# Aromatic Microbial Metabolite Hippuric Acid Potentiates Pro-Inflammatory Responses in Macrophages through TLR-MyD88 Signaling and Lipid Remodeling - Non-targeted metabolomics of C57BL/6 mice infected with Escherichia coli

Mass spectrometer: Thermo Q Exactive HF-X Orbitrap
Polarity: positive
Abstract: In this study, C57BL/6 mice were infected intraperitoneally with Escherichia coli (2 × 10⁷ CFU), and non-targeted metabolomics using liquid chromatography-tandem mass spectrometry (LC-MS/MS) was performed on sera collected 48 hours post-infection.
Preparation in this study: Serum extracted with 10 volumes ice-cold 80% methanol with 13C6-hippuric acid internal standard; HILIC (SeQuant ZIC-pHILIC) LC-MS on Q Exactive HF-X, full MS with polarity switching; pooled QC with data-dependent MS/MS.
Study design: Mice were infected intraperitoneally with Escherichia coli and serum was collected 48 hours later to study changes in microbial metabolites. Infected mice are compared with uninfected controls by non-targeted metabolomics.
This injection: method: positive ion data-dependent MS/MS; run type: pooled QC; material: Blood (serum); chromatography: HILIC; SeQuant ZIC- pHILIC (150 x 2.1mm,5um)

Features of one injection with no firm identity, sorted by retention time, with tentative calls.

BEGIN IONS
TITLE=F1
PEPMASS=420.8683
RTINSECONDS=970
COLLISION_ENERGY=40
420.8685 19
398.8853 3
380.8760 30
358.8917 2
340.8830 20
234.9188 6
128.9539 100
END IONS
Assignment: Likely inorganic or metal-containing ion. (p = 0.80)

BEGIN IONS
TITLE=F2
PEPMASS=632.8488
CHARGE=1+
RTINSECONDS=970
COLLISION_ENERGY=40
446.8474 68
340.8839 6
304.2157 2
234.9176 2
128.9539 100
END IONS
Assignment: Likely inorganic or metal-containing ion. (p = 0.80)

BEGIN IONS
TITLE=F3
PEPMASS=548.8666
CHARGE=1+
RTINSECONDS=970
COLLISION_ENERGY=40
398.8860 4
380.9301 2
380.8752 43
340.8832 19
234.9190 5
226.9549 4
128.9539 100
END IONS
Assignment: Likely inorganic or metal-containing ion. (p = 0.80)

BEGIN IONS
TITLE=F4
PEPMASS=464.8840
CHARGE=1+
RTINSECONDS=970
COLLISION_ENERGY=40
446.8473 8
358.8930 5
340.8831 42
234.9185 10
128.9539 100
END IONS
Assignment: Likely inorganic or metal-containing ion. (p = 0.80)

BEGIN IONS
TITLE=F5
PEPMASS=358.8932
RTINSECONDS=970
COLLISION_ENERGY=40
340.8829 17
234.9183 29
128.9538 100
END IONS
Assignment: Likely inorganic or metal-containing ion. (p = 0.80) The spectrum may be mixed.

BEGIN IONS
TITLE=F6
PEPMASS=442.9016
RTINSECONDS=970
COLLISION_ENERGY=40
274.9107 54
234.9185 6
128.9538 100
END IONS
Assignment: Likely inorganic or metal-containing ion. (p = 0.80)

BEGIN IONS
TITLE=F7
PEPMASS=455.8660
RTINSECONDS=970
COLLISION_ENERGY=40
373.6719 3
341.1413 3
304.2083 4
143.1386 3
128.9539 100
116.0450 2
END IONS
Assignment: Likely inorganic or metal-containing ion. (p = 0.65)

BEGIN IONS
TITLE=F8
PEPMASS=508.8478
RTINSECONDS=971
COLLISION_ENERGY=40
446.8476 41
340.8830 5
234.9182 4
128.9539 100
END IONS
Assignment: Likely inorganic or metal-containing ion. (p = 0.80)

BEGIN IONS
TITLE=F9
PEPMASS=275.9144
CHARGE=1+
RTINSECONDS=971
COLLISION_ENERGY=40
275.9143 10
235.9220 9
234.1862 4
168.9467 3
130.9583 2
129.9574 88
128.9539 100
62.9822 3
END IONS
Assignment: Likely inorganic or metal-containing ion. (p = 0.80)

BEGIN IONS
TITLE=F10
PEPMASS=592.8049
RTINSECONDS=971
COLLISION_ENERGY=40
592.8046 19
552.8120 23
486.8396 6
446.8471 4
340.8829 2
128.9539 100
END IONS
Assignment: Likely inorganic or metal-containing ion. (p = 0.80)

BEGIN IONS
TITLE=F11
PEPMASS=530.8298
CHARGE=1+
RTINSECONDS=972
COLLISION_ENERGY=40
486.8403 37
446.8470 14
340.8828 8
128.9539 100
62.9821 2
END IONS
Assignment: Likely inorganic or metal-containing ion. (p = 0.80)

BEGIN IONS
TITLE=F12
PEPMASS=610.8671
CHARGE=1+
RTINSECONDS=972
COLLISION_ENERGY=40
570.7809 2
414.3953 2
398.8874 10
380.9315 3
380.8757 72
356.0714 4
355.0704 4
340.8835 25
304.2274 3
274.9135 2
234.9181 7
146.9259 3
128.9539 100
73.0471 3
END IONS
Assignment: Likely inorganic or metal-containing ion. (p = 0.80)

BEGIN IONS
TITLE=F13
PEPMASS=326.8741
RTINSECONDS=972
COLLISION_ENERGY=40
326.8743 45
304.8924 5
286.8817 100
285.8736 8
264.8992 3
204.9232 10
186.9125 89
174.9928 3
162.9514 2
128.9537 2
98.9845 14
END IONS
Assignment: Likely inorganic or metal-containing ion. (p = 0.80)

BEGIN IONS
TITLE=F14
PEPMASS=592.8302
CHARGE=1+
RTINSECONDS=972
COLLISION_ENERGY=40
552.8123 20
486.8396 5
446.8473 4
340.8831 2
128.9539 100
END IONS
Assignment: Likely inorganic or metal-containing ion. (p = 0.80) The spectrum may be mixed.

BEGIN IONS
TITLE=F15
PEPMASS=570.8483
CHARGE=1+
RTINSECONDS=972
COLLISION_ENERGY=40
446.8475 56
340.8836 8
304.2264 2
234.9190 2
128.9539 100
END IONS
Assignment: Likely inorganic or metal-containing ion. (p = 0.80)

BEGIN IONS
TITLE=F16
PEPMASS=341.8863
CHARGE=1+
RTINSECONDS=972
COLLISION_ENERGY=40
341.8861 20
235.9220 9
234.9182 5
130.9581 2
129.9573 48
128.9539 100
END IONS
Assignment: Likely inorganic or metal-containing ion. (p = 0.80)

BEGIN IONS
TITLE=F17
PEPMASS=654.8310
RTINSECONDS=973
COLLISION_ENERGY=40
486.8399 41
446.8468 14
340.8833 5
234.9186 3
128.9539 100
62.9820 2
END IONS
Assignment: Likely inorganic or metal-containing ion. (p = 0.80)

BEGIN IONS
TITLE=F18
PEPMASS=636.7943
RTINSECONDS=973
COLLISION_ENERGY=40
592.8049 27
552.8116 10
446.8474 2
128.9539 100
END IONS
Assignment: Likely inorganic or metal-containing ion. This scan alone may not settle the call. (p = 0.78)

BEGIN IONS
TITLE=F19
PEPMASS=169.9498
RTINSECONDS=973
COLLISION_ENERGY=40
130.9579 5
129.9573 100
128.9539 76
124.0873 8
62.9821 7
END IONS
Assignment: Likely inorganic or metal-containing ion. (p = 0.80)

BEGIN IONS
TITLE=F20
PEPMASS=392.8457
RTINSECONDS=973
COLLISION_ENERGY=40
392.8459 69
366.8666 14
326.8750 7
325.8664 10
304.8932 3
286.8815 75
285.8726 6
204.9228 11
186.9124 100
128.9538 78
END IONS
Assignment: Likely inorganic or metal-containing ion. (p = 0.80)

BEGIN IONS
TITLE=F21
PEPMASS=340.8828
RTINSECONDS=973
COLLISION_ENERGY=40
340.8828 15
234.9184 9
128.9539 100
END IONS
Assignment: Likely inorganic or metal-containing ion. This scan alone may not settle the call. (p = 0.78)

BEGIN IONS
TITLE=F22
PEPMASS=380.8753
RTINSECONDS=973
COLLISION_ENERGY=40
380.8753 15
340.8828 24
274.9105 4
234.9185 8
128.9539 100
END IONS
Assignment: Likely inorganic or metal-containing ion. (p = 0.80)

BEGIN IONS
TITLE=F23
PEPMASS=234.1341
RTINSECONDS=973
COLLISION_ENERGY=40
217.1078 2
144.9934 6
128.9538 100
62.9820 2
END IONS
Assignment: The ion is C10H20NO5+. This scan alone may not settle the call. Some main peaks are unassigned, so the spectrum may be mixed. The spectrum may be mixed.

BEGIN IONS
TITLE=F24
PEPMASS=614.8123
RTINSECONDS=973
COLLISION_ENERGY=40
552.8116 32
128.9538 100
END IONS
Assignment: Likely inorganic or metal-containing ion. This scan alone may not settle the call. (p = 0.78)

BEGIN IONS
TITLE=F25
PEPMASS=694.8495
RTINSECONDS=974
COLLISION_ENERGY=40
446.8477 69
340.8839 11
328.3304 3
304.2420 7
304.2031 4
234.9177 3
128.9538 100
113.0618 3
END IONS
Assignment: Likely inorganic or metal-containing ion. (p = 0.80)

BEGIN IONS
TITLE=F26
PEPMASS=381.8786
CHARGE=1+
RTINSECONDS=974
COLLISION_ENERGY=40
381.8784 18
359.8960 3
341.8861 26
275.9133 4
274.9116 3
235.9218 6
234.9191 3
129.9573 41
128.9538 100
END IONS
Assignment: Likely inorganic or metal-containing ion. (p = 0.80)

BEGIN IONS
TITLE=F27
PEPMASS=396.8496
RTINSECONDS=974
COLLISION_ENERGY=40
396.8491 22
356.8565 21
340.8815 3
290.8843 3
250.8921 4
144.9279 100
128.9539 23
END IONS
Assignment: Likely inorganic or metal-containing ion. (p = 0.80)

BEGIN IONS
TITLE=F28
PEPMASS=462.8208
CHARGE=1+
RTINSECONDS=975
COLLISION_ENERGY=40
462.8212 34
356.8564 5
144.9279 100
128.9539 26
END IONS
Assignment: Likely inorganic or metal-containing ion. (p = 0.80)

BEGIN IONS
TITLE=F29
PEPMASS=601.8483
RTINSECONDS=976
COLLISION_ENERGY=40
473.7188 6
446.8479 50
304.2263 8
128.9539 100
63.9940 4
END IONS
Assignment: Likely inorganic or metal-containing ion. (p = 0.80)
